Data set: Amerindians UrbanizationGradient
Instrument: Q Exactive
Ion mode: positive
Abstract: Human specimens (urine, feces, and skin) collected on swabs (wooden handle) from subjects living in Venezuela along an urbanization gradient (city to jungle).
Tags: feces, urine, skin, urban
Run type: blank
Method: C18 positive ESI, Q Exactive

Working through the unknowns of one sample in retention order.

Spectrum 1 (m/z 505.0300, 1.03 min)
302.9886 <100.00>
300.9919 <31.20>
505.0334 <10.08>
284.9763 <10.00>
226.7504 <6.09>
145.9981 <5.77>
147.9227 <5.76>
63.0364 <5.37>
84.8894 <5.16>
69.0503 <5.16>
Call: Ranked ion formulas (unconfirmed): C23H15NaO10P+ (score 0.11, explains 71%).

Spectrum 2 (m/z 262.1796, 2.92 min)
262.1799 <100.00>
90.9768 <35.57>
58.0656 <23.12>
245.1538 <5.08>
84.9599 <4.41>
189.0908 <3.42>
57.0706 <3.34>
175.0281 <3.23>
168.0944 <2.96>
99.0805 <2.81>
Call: Mass differences fit NH3 to 245.1538. Fragments with one fitting formula: 58.0656 C3H8N+, 57.0706 C4H9+.

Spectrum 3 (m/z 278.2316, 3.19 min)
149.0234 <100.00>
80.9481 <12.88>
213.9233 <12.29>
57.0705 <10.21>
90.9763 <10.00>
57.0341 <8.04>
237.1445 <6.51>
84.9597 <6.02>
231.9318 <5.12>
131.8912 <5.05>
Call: Fragments with one fitting formula: 57.0705 C4H9+, 57.0341 C3H5O+.

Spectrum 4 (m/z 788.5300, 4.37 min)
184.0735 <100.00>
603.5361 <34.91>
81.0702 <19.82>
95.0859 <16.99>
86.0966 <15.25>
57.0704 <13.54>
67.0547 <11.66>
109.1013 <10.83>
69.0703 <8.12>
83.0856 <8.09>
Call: Fragments with one fitting formula: 109.1013 C8H13+, 95.0859 C7H11+, 86.0966 C5H12N+, 83.0856 C6H11+, 81.0702 C6H9+, 69.0703 C5H9+, 67.0547 C5H7+, 57.0704 C4H9+.

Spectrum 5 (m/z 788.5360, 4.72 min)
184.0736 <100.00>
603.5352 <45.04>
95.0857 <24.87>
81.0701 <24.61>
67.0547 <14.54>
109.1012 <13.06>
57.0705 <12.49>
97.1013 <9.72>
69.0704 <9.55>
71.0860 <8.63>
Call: Fragments with one fitting formula: 109.1012 C8H13+, 97.1013 C7H13+, 95.0857 C7H11+, 81.0701 C6H9+, 71.0860 C5H11+, 69.0704 C5H9+, 67.0547 C5H7+, 57.0705 C4H9+.

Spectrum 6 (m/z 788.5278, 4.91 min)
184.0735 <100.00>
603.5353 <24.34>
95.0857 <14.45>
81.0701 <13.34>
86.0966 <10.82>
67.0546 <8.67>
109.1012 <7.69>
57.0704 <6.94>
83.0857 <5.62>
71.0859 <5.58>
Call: Fragments with one fitting formula: 109.1012 C8H13+, 95.0857 C7H11+, 86.0966 C5H12N+, 83.0857 C6H11+, 81.0701 C6H9+, 71.0859 C5H11+, 67.0546 C5H7+, 57.0704 C4H9+.

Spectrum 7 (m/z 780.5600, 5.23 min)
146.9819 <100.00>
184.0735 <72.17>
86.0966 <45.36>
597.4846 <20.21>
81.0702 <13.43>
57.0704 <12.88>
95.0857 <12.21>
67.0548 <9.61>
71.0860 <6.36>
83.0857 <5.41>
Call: Fragments with one fitting formula: 95.0857 C7H11+, 86.0966 C5H12N+, 83.0857 C6H11+, 81.0702 C6H9+, 71.0860 C5H11+, 67.0548 C5H7+, 57.0704 C4H9+.

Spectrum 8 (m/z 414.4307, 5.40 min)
119.0856 <100.00>
396.4202 <86.52> [C26H54NO+ loss of H2O]
271.1540 <86.08>
60.0449 <84.13> [C2H6NO+]
121.0649 <73.68>
89.0598 <59.77>
71.0859 <53.91> [C5H11+]
165.0916 <40.92>
85.1013 <37.57> [C6H13+]
414.4309 <32.86> [C26H56NO2+ precursor]
Call: Best ion formula, uncertain: C26H56NO2+. Confidence 0.63.

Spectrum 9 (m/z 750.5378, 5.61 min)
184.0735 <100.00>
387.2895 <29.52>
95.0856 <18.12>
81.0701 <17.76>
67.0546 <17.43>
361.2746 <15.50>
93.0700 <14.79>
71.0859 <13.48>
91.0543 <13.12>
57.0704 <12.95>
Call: Fragments with one fitting formula: 95.0856 C7H11+, 93.0700 C7H9+, 91.0543 C7H7+, 81.0701 C6H9+, 71.0859 C5H11+, 67.0546 C5H7+, 57.0704 C4H9+.

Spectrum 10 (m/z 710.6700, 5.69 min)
60.0449 <100.00> [C2H6NO+]
262.2531 <75.44> [C18H32N+]
692.6553 <60.50> [C44H86NO4+ loss of H2O]
280.2632 <57.71> [C18H34NO+]
298.2737 <24.93> [C18H36NO2+]
95.0856 <23.30> [C7H11+]
81.0702 <23.18> [C6H9+]
97.1012 <15.33> [C7H13+]
674.6479 <13.12> [C44H84NO3+ loss of 2 H2O]
119.0854 <12.76> [C9H11+]
Call: Likely formula C44H87NO5 ([M+H]+, ion C44H88NO5+). Confidence 0.85.

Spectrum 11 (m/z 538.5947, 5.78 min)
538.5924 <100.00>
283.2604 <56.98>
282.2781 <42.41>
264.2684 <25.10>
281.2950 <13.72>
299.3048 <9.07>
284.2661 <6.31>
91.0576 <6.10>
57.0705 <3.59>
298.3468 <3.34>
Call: Fragments with one fitting formula: 57.0705 C4H9+.

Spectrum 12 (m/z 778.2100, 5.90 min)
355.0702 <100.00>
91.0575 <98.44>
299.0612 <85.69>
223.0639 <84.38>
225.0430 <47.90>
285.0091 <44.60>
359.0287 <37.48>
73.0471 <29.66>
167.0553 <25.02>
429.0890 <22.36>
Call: Likely siloxane background ion. Confidence 0.95.

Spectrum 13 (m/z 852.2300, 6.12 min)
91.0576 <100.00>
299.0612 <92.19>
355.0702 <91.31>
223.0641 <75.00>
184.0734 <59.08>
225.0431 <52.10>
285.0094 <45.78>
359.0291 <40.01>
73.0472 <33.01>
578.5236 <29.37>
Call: Likely siloxane background ion. Confidence 0.95.

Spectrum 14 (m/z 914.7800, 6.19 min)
81.0701 <100.00> [C6H9+]
95.0857 <98.54> [C7H11+]
67.0546 <74.02> [C5H7+]
599.5040 <53.08> [C39H67O4+]
109.1012 <43.65> [C8H13+]
69.0702 <34.08> [C5H9+]
121.1011 <32.54> [C9H13+]
93.0699 <29.93> [C7H9+]
107.0856 <29.83> [C8H11+]
135.1167 <27.54> [C10H15+]
Call: Best ion formula, uncertain: C57H104NO7+.

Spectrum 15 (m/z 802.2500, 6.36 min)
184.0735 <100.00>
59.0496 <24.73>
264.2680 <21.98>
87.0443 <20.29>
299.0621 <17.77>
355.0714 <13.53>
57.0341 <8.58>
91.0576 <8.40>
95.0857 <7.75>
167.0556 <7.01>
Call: Fragments with one fitting formula: 95.0857 C7H11+, 87.0443 C4H7O2+, 59.0496 C3H7O+, 57.0341 C3H5O+.

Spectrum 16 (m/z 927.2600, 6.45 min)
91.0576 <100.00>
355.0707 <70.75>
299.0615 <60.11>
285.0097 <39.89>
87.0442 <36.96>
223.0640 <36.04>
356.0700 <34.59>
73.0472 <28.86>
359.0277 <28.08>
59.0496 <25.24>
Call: Fragments with one fitting formula: 87.0442 C4H7O2+, 59.0496 C3H7O+.

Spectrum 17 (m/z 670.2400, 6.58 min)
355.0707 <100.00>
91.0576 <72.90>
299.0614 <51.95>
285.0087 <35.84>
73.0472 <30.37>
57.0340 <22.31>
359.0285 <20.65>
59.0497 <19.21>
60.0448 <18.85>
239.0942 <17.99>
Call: Likely siloxane background ion. Confidence 0.95.

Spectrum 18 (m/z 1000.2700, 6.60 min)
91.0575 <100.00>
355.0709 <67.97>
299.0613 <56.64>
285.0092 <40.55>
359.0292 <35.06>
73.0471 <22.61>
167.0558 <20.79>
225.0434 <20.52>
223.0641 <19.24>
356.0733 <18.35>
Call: Likely siloxane background ion. Confidence 0.95.

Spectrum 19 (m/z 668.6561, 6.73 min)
60.0449 <100.00> [C2H6NO+]
264.2683 <51.66> [C18H34N+]
282.2793 <44.65> [C18H36NO+]
650.6439 <41.72> [C42H84NO3+ loss of H2O]
300.2906 <31.79> [C18H38NO2+]
318.3006 <15.14> [C18H40NO3+]
57.0704 <13.92> [C4H9+]
95.0856 <13.34> [C7H11+]
368.3871 <12.92> [C24H50NO+]
265.2737 <12.51>
Call: Likely the lipid Cer 42:0;O3 (C42H85NO4, [M+H]+). Confidence 0.71.

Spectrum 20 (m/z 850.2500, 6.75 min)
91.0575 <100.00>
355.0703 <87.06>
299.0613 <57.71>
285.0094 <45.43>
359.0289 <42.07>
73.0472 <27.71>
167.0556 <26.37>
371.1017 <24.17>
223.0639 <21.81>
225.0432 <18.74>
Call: Likely siloxane background ion. Confidence 0.95.
